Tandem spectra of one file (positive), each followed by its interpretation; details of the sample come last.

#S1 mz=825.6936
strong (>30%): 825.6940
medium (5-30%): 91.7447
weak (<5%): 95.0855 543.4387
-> Best ion formula, uncertain: C51H94NaO6+.

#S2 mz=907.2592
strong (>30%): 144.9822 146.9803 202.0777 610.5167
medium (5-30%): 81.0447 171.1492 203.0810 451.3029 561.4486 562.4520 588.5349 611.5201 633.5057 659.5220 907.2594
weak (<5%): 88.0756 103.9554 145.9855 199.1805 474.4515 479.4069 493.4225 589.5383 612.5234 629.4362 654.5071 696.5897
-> Likely siloxane background ion. This scan alone may not settle the call.

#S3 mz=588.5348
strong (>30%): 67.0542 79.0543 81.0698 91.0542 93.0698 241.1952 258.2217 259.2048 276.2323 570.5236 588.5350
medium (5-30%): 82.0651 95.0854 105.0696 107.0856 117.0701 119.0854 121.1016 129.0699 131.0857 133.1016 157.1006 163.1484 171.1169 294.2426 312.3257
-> Tentatively the lipid Cer 38:4;O2 (C38H69NO3, [M+H]+).
Peaks:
- m/z 588.5350 C38H70NO3+ (precursor)
- m/z 570.5236 C38H68NO2+ (H2O lost)
- m/z 312.3257 C20H42NO+
- m/z 294.2426 C18H32NO2+
- m/z 276.2323 C18H30NO+
- m/z 259.2048 C18H27O+
- m/z 258.2217 C18H28N+
- m/z 241.1952 C18H25+
- m/z 171.1169 C13H15+
- m/z 163.1484 C12H19+
- m/z 157.1006 C12H13+
- m/z 133.1016 C10H13+
- m/z 131.0857 C10H11+
- m/z 129.0699 C10H9+
- m/z 121.1016 C9H13+
- m/z 119.0854 C9H11+
- m/z 117.0701 C9H9+
- m/z 107.0856 C8H11+
- m/z 105.0696 C8H9+
- m/z 95.0854 C7H11+
- m/z 93.0698 C7H9+
- m/z 91.0542 C7H7+
- m/z 82.0651 C5H8N+
- m/z 81.0698 C6H9+
- m/z 79.0543 C6H7+
- m/z 67.0542 C5H7+
